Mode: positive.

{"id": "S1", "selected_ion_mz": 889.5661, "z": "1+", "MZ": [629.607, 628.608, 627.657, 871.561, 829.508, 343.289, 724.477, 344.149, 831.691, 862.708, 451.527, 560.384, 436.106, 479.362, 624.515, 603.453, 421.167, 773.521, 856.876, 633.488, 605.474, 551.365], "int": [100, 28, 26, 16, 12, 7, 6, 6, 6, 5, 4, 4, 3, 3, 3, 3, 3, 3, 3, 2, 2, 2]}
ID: Tentative composition C47H84O13P+. The selected precursor is its M+2 isotope peak. RT 3004 s.

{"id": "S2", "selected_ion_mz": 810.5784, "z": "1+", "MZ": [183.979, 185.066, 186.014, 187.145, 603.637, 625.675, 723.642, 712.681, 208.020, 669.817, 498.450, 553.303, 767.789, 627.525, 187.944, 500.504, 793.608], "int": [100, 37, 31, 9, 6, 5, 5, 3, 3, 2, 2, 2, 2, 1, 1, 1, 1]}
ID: A weak lead: PE 40:6, C45H78NO8P, [M+NH4]+. The selected precursor is its M+1 isotope peak. Estimated probability 0.59. RT 3018 s.

{"id": "S3", "selected_ion_mz": 814.5372, "z": "1+", "MZ": [673.517, 93.070, 107.085, 95.085, 91.054, 131.085, 119.086, 105.070, 145.101, 121.101, 133.101, 117.070, 159.116, 163.148, 716.462, 184.072, 109.101, 135.116, 363.288, 289.253, 354.278, 147.116], "int": [100, 31, 19, 19, 19, 16, 15, 15, 14, 13, 13, 12, 10, 9, 9, 9, 9, 8, 7, 7, 6, 6], "label": ["", "C7H9+", "C8H11+", "C7H11+", "C7H7+", "C10H11+", "C9H11+", "C8H9+", "C11H13+", "C9H13+", "C10H13+", "C9H9+", "C12H15+", "C12H19+", "C41H67NO7P+ (C6H10O lost)", "C5H15NO4P+", "C8H13+", "C10H15+", "C23H39O3+", "C20H33O+", "", "C11H15+"]}
ID: The ion is C47H77NO8P+. Estimated probability 0.99. RT 3025 s.

{"id": "S4", "selected_ion_mz": 821.5271, "z": "1+", "MZ": [195.003, 649.516, 184.073, 627.534, 341.304, 176.992, 667.528, 198.089, 537.260, 203.180, 95.086, 443.252, 535.299, 185.077], "int": [100, 23, 11, 8, 8, 4, 2, 2, 2, 1, 1, 1, 1, 1], "label": ["C3H9NaO6P+", "", "C9H12O4+•", "", "C21H41O3+", "C3H7NaO5P+", "", "", "", "", "", "", "", ""]}
ID: Tentative composition C44H79NaO10P+. Estimated probability 0.64. RT 3038 s.

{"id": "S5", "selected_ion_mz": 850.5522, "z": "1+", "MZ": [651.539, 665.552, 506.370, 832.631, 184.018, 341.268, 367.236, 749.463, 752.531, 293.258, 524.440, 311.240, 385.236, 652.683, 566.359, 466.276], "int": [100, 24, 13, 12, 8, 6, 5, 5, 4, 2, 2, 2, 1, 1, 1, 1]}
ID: Tentative composition C45H82NNaO10P+. This ion alone may not settle the call. RT 3042 s.

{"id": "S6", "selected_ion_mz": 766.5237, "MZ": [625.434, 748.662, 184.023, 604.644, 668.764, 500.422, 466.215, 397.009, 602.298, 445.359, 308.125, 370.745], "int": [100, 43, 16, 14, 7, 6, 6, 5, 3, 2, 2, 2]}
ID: Tentative composition C43H75NO8P+. The selected precursor is its M+2 isotope peak. RT 3043 s.

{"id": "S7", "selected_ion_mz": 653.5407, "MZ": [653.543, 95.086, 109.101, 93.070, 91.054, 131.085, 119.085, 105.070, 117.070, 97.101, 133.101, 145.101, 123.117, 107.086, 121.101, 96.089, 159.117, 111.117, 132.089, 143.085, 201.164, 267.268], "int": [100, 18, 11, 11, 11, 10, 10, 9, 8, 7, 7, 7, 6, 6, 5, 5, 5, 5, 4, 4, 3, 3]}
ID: By mass alone: 159.117 C12H15+, 145.101 C11H13+, 143.085 C11H11+, 133.101 C10H13+, 131.085 C10H11+, 123.117 C9H15+, 121.101 C9H13+, 119.085 C9H11+, 117.070 C9H9+, 111.117 C8H15+, 109.101 C8H13+, 107.086 C8H11+, 105.070 C8H9+, 97.101 C7H13+, 95.086 C7H11+, 93.070 C7H9+, 91.054 C7H7+. RT 3043 s.

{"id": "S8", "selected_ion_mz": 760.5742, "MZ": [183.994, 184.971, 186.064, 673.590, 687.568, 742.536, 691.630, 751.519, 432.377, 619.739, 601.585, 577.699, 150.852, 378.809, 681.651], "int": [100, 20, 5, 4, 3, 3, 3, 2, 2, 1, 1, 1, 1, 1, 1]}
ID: Tentative composition C42H81NO8P+. The selected precursor is its M+2 isotope peak. Estimated probability 0.52. RT 3048 s.

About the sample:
Sample origin: Mus musculus
MS platform: LTQ Orbitrap Velos
Extract: MPLEx chloroform/methanol, lipid phase
Strain: C57BL/6J
Method: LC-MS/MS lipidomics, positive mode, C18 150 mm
Material: brain cortex
Time: 2 days
Treatment: West Nile virus E218A mutant
Study: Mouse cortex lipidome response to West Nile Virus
